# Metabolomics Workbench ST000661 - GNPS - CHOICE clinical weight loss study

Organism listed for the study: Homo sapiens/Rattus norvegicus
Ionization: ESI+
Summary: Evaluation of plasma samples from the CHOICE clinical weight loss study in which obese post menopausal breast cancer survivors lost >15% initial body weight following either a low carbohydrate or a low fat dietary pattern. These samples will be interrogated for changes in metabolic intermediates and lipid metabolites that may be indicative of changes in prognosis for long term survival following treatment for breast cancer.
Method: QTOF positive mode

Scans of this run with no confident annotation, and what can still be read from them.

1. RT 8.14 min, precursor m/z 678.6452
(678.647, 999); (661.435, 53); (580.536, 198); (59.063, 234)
Likely inorganic or metal-containing ion. A better scan would help confirm this. (p = 0.78)

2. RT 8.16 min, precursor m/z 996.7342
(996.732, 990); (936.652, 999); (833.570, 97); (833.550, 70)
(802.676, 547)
Likely the lipid Hex2Cer 42:1;O2 (C54H103NO13, [M+Na]+). This ion alone may not settle the call. (p = 0.83).
Peak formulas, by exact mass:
  802.676 = C46H92NO9+
  996.732 = C54H103NNaO13+ (precursor)

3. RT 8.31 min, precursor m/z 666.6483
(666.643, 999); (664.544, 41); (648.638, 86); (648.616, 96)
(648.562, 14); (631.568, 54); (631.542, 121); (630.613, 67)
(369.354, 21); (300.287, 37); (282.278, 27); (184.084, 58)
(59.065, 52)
Likely inorganic or metal-containing ion. A better scan would help confirm this. (p = 0.77)

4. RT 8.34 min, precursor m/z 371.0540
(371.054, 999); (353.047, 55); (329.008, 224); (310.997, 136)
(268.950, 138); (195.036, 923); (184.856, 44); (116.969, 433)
Likely metal adduct ion. (p = 0.78)

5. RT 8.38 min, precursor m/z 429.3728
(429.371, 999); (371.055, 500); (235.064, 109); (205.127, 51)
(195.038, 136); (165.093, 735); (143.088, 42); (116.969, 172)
The ion is C29H49O2+. A better scan would help confirm this. Much of the strong signal is not assigned to this ion.

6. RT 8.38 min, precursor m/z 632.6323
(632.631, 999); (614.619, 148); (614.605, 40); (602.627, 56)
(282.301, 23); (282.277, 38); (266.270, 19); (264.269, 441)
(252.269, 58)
Tentative composition C42H82NO2+. This ion alone may not settle the call. (p = 0.88).
Peak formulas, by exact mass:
  252.269 = C17H34N+
  264.269 = C18H34N+
  602.627 = C41H80NO+ (CH2O lost)
  632.631 = C42H82NO2+ (precursor)

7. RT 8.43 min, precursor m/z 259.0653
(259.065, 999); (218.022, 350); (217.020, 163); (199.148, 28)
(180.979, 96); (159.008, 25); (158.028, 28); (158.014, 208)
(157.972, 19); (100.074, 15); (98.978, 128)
Likely iron adduct ion: FeC13H17NO+. (p = 0.67)

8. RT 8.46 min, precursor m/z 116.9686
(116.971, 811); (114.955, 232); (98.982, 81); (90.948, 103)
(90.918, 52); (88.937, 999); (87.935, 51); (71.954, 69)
Likely inorganic or metal-containing ion. (p = 0.80)

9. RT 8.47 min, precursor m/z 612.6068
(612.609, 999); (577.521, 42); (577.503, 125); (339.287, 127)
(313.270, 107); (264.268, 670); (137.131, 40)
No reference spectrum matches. Candidate ion formulas, none certain: C42H78NO+ (34% of fragment height).

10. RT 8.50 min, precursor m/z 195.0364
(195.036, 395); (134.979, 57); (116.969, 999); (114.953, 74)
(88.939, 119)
Likely inorganic or metal-containing ion. (p = 0.80)

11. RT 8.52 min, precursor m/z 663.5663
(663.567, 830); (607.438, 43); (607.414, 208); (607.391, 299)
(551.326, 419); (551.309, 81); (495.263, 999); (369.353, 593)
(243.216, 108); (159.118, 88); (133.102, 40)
The ion is C45H75O3+. A better scan would help confirm this.

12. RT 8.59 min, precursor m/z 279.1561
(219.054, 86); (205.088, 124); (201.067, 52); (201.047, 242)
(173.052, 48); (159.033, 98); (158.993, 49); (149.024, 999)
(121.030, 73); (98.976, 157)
Likely calcium adduct ion: CaC10H27N2O4+. (p = 0.73)

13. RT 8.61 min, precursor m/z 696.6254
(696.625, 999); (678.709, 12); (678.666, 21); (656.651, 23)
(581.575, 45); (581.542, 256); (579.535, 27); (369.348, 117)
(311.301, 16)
The ion is C44H83NNaO3+. This ion alone may not settle the call.

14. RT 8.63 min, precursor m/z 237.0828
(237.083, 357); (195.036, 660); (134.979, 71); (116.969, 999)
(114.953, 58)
Likely calcium adduct ion: CaC8H21O3S+. (p = 0.93)

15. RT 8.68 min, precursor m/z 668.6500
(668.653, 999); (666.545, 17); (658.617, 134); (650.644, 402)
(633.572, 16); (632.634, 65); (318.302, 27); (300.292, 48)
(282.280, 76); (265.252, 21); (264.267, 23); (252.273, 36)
Tentatively the lipid Cer 42:0;O3 (C42H85NO4, [M+H]+). (p = 0.57).
Peak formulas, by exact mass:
  264.267 = C18H34N+
  265.252 = C18H33O+
  282.280 = C18H36NO+
  300.292 = C18H38NO2+
  318.302 = C18H40NO3+
  632.634 = C42H82NO2+ (2 H2O lost)
  650.644 = C42H84NO3+ (H2O lost)
  668.653 = C42H86NO4+ (precursor)

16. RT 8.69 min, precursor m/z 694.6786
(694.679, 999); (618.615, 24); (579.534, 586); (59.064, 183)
Likely inorganic or metal-containing ion. (p = 0.80)

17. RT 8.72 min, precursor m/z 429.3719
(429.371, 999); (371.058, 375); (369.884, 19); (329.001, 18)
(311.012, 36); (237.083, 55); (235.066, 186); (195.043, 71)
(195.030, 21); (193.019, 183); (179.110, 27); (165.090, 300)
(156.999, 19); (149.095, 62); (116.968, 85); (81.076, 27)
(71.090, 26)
The ion is C29H49O2+. A better scan would help confirm this.

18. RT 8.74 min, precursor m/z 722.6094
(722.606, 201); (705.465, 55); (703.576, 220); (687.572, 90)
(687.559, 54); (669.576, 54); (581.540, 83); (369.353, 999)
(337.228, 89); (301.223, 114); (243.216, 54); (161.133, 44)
Likely the lipid CE 20:4;O2 (C47H76O4, [M+NH4]+). A better scan would help confirm this. (p = 0.81).
Peak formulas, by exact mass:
  161.133 = C12H17+
  369.353 = C27H45+
  687.572 = C47H75O3+ (H2O + NH3 lost)
  722.606 = C47H80NO4+ (precursor)

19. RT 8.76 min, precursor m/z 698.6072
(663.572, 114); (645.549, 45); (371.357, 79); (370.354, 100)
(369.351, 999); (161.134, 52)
C45H80NO4+; most likely C45H76O4 as [M+NH4]+. No structure assigned. Class: Steroids and steroid derivatives. (p = 0.89).
Peak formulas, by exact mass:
  369.351 = C27H45+
  663.572 = C45H75O3+ (H2O + NH3 lost)
